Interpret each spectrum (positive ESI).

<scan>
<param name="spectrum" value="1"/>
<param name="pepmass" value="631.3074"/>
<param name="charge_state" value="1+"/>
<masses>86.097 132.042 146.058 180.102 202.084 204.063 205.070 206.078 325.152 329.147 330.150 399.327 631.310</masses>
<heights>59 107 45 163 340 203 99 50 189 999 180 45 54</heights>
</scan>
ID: Tentative composition C33H44N4NaO7+. Retention time: 211 s.
Candidates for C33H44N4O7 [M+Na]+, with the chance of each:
- 0.25 CCC1=C(C)C(Cc2[nH]c(Cc3[nH]c(CC4NC(=O)C(C)=C4CCO)c(C)c3CCC(=O)O)c(CCC(=O)O)c2C)NC1=O
- 0.75 something else
Peaks:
- m/z 86.097 C5H12N+
- m/z 132.042 C6H7NNaO+
- m/z 146.058 C7H9NNaO+
- m/z 180.102 C10H14NO2+
- m/z 202.084 C10H13NNaO2+
- m/z 204.063 C9H11NNaO3+
- m/z 631.310 C33H44N4NaO7+ precursor

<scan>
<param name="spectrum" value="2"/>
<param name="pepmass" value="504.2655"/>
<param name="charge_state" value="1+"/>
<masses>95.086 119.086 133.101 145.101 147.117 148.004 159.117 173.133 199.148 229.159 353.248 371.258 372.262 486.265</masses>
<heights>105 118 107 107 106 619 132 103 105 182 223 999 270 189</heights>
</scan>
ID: Ion formula C24H42NO8S+; adduct and structure open. A better scan would help confirm this. Retention time: 212 s.
Peaks:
- m/z 95.086 C7H11+
- m/z 119.086 C9H11+
- m/z 133.101 C10H13+
- m/z 145.101 C11H13+
- m/z 147.117 C11H15+
- m/z 159.117 C12H15+
- m/z 173.133 C13H17+
- m/z 199.148 C15H19+
- m/z 229.159 C16H21O+

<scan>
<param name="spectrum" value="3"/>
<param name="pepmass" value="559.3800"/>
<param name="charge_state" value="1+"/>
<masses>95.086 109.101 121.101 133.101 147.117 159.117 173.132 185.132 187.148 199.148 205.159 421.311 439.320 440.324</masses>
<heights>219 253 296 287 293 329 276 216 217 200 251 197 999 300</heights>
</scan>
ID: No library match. No confident formula. By mass alone: 159.117 C12H15+, 147.117 C11H15+, 133.101 C10H13+, 121.101 C9H13+, 109.101 C8H13+, 95.086 C7H11+. Retention time: 212 s.

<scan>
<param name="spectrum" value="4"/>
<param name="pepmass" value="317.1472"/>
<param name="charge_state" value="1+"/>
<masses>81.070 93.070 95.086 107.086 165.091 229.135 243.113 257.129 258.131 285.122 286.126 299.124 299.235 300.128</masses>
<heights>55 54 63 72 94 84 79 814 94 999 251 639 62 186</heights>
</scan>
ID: C17H21N2O4+; most likely C17H20N2O4 as [M+H]+. No structure assigned. Retention time: 212 s.
Peaks:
- m/z 81.070 C6H9+
- m/z 93.070 C7H9+
- m/z 95.086 C7H11+
- m/z 107.086 C8H11+
- m/z 165.091 C10H13O2+
- m/z 229.135 C14H17N2O+ loss of C3H4O3
- m/z 243.113 C14H15N2O2+ loss of C3H6O2
- m/z 257.129 C15H17N2O2+ loss of C2H4O2
- m/z 285.122 C16H17N2O3+ loss of CH4O

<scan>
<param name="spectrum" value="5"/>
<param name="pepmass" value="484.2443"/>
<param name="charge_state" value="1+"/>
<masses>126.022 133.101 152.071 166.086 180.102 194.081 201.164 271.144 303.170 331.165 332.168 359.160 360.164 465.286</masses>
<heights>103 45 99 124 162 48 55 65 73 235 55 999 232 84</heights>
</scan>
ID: C26H34N3O6+; most likely C26H33N3O6 as [M+H]+. No structure assigned. Retention time: 213 s.
Peaks:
- m/z 133.101 C10H13+
- m/z 152.071 C8H10NO2+
- m/z 166.086 C9H12NO2+
- m/z 180.102 C10H14NO2+
- m/z 194.081 C10H12NO3+
- m/z 201.164 C15H21+
- m/z 271.144 C16H19N2O2+
- m/z 303.170 C17H23N2O3+
- m/z 331.165 C18H23N2O4+
- m/z 359.160 C19H23N2O5+

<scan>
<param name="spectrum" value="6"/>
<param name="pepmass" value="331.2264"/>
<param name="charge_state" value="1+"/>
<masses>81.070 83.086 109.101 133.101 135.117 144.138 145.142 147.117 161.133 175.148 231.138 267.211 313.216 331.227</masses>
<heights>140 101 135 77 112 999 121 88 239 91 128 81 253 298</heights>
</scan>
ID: C21H31O3+; most likely C21H30O3 as [M+H]+. No structure assigned. Retention time: 213 s.

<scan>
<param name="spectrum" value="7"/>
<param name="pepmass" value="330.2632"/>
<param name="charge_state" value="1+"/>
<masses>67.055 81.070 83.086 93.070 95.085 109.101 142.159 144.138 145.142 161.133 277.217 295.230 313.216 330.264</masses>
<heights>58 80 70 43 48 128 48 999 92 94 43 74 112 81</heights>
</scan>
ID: C18H36NO4+; most likely C18H35NO4 as [M+H]+. No structure assigned. Retention time: 214 s.
Peaks:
- m/z 67.055 C5H7+
- m/z 81.070 C6H9+
- m/z 83.086 C6H11+
- m/z 93.070 C7H9+
- m/z 95.085 C7H11+
- m/z 109.101 C8H13+
- m/z 142.159 C9H20N+
- m/z 144.138 C8H18NO+
- m/z 161.133 C12H17+
- m/z 277.217 C18H29O2+ loss of 2 H2O + NH3
- m/z 330.264 C18H36NO4+ precursor

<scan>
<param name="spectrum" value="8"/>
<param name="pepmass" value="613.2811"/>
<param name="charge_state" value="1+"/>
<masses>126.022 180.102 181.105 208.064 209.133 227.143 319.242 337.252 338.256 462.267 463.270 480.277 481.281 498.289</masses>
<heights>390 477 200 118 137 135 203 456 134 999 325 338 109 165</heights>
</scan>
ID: Tentatively 3-Sulfocholyltaurine, CC(CCC(=O)NCCS(=O)(=O)O)C1CCC2C3C(O)CC4CC(OS(=O)(=O)O)CCC4(C)C3CC(O)C12C or a related isomer (C26H45NO10S2, [M+NH4]+). Retention time: 215 s.
Candidates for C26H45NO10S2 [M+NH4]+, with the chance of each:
- 0.28 3-Sulfocholyltaurine, CC(CCC(=O)NCCS(=O)(=O)O)C1CCC2C3C(O)CC4CC(OS(=O)(=O)O)CCC4(C)C3CC(O)C12C
- 0.14 CC(CCC(=O)NCCS(=O)(=O)O)C1CCC2C3C(OS(=O)(=O)O)CC4CC(O)CCC4(C)C3CC(O)C12C
- 0.03 CC(CCC(=O)NCCS(=O)(=O)O)C1CCC2C3C(O)CC4CC(O)CCC4(C)C3CC(OS(=O)(=O)O)C12C (in silico)
- 0.55 something else
Peaks:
- m/z 126.022 C2H8NO3S+
- m/z 180.102 C10H14NO2+
- m/z 208.064 C7H14NO4S+
- m/z 227.143 C16H19O+
- m/z 462.267 C22H40NO9+
- m/z 480.277 C22H42NO10+
- m/z 498.289 C23H48NO6S2+

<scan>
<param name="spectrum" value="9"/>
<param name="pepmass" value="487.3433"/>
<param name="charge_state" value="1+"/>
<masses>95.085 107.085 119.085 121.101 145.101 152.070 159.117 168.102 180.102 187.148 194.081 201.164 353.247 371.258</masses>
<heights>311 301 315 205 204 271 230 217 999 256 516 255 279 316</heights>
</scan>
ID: Ion formula C30H47O5+; adduct and structure open. Retention time: 215 s.
Peaks:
- m/z 95.085 C7H11+
- m/z 107.085 C8H11+
- m/z 119.085 C9H11+
- m/z 121.101 C9H13+
- m/z 145.101 C11H13+
- m/z 159.117 C12H15+
- m/z 187.148 C14H19+
- m/z 201.164 C15H21+
- m/z 353.247 C24H33O2+
- m/z 371.258 C24H35O3+

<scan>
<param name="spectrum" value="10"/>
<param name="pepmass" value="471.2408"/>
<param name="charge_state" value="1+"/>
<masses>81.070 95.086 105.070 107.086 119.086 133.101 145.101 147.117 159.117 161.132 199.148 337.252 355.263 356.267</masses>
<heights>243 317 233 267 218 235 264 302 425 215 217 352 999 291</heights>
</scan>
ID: Tentative composition C24H39O7S+. Retention time: 215 s.
Peaks:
- m/z 81.070 C6H9+
- m/z 95.086 C7H11+
- m/z 105.070 C8H9+
- m/z 107.086 C8H11+
- m/z 119.086 C9H11+
- m/z 133.101 C10H13+
- m/z 145.101 C11H13+
- m/z 147.117 C11H15+
- m/z 159.117 C12H15+
- m/z 161.132 C12H17+
- m/z 199.148 C15H19+

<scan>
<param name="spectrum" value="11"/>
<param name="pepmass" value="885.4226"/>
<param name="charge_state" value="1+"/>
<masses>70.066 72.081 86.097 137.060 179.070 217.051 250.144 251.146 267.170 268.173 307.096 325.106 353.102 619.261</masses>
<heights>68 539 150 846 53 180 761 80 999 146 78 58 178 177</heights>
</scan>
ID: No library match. No confident formula. By mass alone: 86.097 C5H12N+, 72.081 C4H10N+, 70.066 C4H8N+. Retention time: 216 s.

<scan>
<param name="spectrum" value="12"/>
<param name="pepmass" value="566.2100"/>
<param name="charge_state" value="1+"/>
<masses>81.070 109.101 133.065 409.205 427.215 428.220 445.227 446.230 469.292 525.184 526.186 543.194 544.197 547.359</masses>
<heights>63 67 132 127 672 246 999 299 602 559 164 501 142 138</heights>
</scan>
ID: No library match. No confident formula. By mass alone: 109.101 C8H13+, 81.070 C6H9+. Retention time: 217 s.

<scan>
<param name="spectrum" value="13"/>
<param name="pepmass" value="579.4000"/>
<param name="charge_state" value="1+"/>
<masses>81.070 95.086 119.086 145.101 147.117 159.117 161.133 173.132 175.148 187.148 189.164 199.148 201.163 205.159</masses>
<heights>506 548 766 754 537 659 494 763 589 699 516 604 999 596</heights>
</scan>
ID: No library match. Ranked ion formulas (unconfirmed): C32H55N2O7+ (score 0.19, explains 100%). By mass alone: 173.132 C13H17+, 161.133 C12H17+, 159.117 C12H15+, 147.117 C11H15+, 145.101 C11H13+, 119.086 C9H11+, 95.086 C7H11+, 81.070 C6H9+. Retention time: 217 s.

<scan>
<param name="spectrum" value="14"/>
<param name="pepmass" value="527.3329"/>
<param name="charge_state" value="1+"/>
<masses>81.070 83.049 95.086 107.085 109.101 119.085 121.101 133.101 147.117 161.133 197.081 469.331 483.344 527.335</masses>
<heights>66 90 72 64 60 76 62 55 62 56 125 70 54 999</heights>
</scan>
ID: Tentative composition C30H48NaO6+. This ion alone may not settle the call. Retention time: 218 s.
Peaks:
- m/z 81.070 C6H9+
- m/z 83.049 C5H7O+
- m/z 95.086 C7H11+
- m/z 107.085 C8H11+
- m/z 109.101 C8H13+
- m/z 119.085 C9H11+
- m/z 121.101 C9H13+
- m/z 133.101 C10H13+
- m/z 147.117 C11H15+
- m/z 161.133 C12H17+
- m/z 197.081 C10H13O4+
- m/z 483.344 C29H48NaO4+ loss of CO2
- m/z 527.335 C30H48NaO6+ precursor

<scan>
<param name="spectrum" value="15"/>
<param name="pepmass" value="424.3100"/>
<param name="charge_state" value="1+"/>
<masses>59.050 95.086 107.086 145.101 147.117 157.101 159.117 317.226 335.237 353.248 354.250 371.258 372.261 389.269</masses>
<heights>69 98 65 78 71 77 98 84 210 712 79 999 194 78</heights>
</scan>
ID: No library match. No confident formula. By mass alone: 159.117 C12H15+, 157.101 C12H13+, 147.117 C11H15+, 145.101 C11H13+, 107.086 C8H11+, 95.086 C7H11+, 59.050 C3H7O+. Retention time: 218 s.

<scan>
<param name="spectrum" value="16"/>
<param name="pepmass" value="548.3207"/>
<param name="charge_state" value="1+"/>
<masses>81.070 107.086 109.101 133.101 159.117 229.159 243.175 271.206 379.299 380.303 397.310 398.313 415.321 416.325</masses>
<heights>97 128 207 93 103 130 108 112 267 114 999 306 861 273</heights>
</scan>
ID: Tentative composition C27H50NO8S+. A better scan would help confirm this. Retention time: 219 s.

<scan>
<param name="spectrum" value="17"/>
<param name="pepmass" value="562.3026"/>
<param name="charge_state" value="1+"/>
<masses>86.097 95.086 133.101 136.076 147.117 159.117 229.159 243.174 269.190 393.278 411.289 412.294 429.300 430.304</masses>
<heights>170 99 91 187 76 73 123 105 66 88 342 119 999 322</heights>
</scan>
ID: C27H48NO9S+; most likely C27H44O9S as [M+NH4]+. No structure assigned. Retention time: 219 s.

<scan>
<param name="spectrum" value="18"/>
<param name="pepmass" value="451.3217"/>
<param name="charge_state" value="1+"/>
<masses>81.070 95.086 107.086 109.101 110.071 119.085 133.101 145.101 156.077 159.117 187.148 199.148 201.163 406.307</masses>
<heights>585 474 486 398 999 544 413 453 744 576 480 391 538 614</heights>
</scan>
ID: Tentative composition C30H43O3+. Retention time: 219 s.
Peaks:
- m/z 81.070 C6H9+
- m/z 95.086 C7H11+
- m/z 107.086 C8H11+
- m/z 109.101 C8H13+
- m/z 119.085 C9H11+
- m/z 133.101 C10H13+
- m/z 145.101 C11H13+
- m/z 159.117 C12H15+
- m/z 187.148 C14H19+
- m/z 199.148 C15H19+
- m/z 201.163 C15H21+

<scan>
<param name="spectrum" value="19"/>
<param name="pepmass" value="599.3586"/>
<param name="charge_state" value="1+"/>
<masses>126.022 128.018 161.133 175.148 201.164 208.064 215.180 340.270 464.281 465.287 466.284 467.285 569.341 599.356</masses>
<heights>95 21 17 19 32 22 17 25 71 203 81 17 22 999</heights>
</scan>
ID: C33H52NaO8+; most likely C33H52O8 as [M+Na]+. No structure assigned. This ion alone may not settle the call. Retention time: 219 s.
Peaks:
- m/z 161.133 C12H17+
- m/z 175.148 C13H19+
- m/z 201.164 C15H21+
- m/z 215.180 C16H23+
- m/z 465.287 C26H41O7+
- m/z 569.341 C32H50NaO7+ loss of CH2O
- m/z 599.356 C33H52NaO8+ precursor

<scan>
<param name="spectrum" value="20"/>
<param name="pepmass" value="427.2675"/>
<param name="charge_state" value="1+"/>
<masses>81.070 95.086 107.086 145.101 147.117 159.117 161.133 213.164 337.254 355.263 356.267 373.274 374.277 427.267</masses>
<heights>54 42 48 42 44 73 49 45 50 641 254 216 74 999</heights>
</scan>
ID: Ion formula C21H40NaO7+; adduct and structure open. This ion alone may not settle the call. Retention time: 220 s.

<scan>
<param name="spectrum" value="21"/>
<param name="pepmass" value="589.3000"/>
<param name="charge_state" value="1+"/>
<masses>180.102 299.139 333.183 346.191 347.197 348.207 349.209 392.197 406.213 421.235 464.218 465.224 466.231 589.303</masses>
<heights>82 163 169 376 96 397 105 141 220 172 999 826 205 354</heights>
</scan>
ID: C33H41N4O6+; most likely C33H40N4O6 as [M+H]+. No structure assigned. Retention time: 221 s.
Candidates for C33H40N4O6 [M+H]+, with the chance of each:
- 0.10 CC=C1C(=CC2=NC(=Cc3[nH]c(CC4NC(=O)C(CC)=C4C)c(C)c3CCC(=O)O)C(CCC(=O)O)=C2C)NC(=O)C1C (in silico)
- 0.90 something else
Peaks:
- m/z 180.102 C10H14NO2+
- m/z 299.139 C17H19N2O3+
- m/z 346.191 C22H24N3O+
- m/z 348.207 C22H26N3O+
- m/z 392.197 C23H26N3O3+
- m/z 406.213 C24H28N3O3+
- m/z 464.218 C26H30N3O5+
- m/z 465.224 C26H31N3O5+•
- m/z 466.231 C26H32N3O5+
- m/z 589.303 C33H41N4O6+ precursor

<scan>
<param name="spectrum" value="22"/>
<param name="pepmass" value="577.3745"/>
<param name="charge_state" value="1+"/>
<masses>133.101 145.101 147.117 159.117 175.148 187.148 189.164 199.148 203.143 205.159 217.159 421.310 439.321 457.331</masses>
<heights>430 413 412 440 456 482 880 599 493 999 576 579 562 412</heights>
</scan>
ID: Tentative composition C33H53O8+. Retention time: 221 s.
Peaks:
- m/z 133.101 C10H13+
- m/z 145.101 C11H13+
- m/z 147.117 C11H15+
- m/z 159.117 C12H15+
- m/z 175.148 C13H19+
- m/z 187.148 C14H19+
- m/z 189.164 C14H21+
- m/z 199.148 C15H19+
- m/z 203.143 C14H19O+
- m/z 205.159 C14H21O+
- m/z 217.159 C15H21O+
- m/z 439.321 C29H43O3+
- m/z 457.331 C29H45O4+

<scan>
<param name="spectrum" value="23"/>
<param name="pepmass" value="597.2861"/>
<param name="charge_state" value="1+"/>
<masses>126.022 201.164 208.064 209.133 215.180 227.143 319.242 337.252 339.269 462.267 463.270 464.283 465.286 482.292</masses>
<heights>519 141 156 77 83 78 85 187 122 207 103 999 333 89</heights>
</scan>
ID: Tentatively Taurochenodeoxycholic acid 3-sulfate, CC(CCC(=O)NCCS(=O)(=O)O)C1CCC2C3C(O)CC4CC(OS(=O)(=O)O)CCC4(C)C3CCC12C or a related isomer (C26H45NO9S2, [M+NH4]+). Retention time: 222 s.
Candidates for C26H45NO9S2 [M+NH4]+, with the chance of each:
- 0.18 Taurochenodeoxycholic acid 3-sulfate, CC(CCC(=O)NCCS(=O)(=O)O)C1CCC2C3C(O)CC4CC(OS(=O)(=O)O)CCC4(C)C3CCC12C
- 0.04 Taurochenodeoxycholic acid 7-sulfate, CC(CCC(=O)NCCS(=O)(=O)O)C1CCC2C3C(OS(=O)(=O)O)CC4CC(O)CCC4(C)C3CCC12C
- 0.78 something else
Peaks:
- m/z 126.022 C2H8NO3S+
- m/z 201.164 C15H21+
- m/z 208.064 C7H14NO4S+
- m/z 215.180 C16H23+
- m/z 227.143 C16H19O+
- m/z 339.269 C24H35O+
- m/z 462.267 C22H40NO9+
- m/z 464.283 C22H42NO9+

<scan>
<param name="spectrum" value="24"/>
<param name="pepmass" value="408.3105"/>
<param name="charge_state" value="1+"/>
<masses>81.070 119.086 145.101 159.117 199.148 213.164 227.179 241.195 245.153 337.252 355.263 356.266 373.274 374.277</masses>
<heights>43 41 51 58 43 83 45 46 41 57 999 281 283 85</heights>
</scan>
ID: Tentatively 7alpha-hydroxy-3-oxo-5beta-cholan-24-oate, CC(CCC(=O)O)C1CCC2C3C(O)CC4CC(=O)CCC4(C)C3CCC12C or a related isomer (C24H38O4, [M+NH4]+). Retention time: 222 s.
Candidates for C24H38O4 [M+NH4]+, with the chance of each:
- 0.30 Apocholic acid, CC(CCC(=O)O)C1CCC2=C3CCC4CC(O)CCC4(C)C3CC(O)C21C
- 0.12 7alpha-hydroxy-3-oxo-5beta-cholan-24-oate, CC(CCC(=O)O)C1CCC2C3C(O)CC4CC(=O)CCC4(C)C3CCC12C
- 0.58 something else
Peaks:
- m/z 81.070 C6H9+
- m/z 119.086 C9H11+
- m/z 145.101 C11H13+
- m/z 159.117 C12H15+
- m/z 199.148 C15H19+
- m/z 213.164 C16H21+
- m/z 337.252 C24H33O+ loss of H9NO3
- m/z 355.263 C24H35O2+ loss of 2 H2O + NH3
- m/z 373.274 C24H37O3+ loss of H2O + NH3

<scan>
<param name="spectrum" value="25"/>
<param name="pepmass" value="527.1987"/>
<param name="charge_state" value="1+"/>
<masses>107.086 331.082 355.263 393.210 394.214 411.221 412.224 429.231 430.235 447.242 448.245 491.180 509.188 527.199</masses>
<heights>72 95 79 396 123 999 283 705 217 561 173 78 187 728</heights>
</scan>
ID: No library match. Ranked ion formulas (unconfirmed): C23H35N4O6S2+ (score 0.11, explains 94%). Losses from the precursor: H2O to 509.188, SO3 to 447.242. By mass alone: 107.086 C8H11+. Retention time: 223 s.

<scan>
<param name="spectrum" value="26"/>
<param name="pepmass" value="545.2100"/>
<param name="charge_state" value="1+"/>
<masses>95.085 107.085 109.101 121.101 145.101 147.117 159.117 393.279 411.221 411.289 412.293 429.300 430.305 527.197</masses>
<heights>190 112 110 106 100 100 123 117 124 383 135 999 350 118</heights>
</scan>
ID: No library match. No confident formula. Losses from the precursor: H2O to 527.197. By mass alone: 159.117 C12H15+, 147.117 C11H15+, 145.101 C11H13+, 121.101 C9H13+, 109.101 C8H13+, 107.085 C8H11+, 95.085 C7H11+. Retention time: 223 s.

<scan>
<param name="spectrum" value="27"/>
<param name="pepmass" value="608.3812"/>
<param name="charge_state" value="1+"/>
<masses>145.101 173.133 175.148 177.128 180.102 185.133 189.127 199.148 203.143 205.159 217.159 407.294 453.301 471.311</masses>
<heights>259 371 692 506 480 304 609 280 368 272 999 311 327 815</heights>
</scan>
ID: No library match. No confident formula. By mass alone: 173.133 C13H17+, 145.101 C11H13+. Retention time: 224 s.

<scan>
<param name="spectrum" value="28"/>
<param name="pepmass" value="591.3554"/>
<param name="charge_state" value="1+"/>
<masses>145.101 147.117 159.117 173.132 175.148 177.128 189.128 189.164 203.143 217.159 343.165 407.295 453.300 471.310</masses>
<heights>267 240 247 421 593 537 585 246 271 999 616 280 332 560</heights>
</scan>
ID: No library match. No confident formula. By mass alone: 173.132 C13H17+, 159.117 C12H15+, 147.117 C11H15+, 145.101 C11H13+. Retention time: 224 s.

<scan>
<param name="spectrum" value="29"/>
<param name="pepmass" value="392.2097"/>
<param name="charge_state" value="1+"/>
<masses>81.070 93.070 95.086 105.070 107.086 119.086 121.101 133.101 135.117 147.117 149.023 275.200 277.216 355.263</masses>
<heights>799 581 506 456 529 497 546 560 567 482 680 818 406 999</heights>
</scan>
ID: C18H34NO6S+; most likely C18H30O6S as [M+NH4]+. No structure assigned. Retention time: 225 s.
Peaks:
- m/z 81.070 C6H9+
- m/z 93.070 C7H9+
- m/z 95.086 C7H11+
- m/z 105.070 C8H9+
- m/z 107.086 C8H11+
- m/z 119.086 C9H11+
- m/z 121.101 C9H13+
- m/z 133.101 C10H13+
- m/z 135.117 C10H15+
- m/z 147.117 C11H15+
- m/z 149.023 C8H5O3+

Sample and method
Source: Mus musculus
Instrument: Q Exactive
Preparation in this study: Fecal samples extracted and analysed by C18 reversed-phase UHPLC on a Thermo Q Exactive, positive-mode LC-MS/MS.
Run details: material: feces; time: before sleep disruption; treatment: sleep disruption; latitude and longitude as deposited: 42.06 N, 87.67 W; strain: C57BL/6N; method: C18 RP UHPLC, Q Exactive, positive mode; medium: high-fat diet
Study: ONR MouseStudy
Accession: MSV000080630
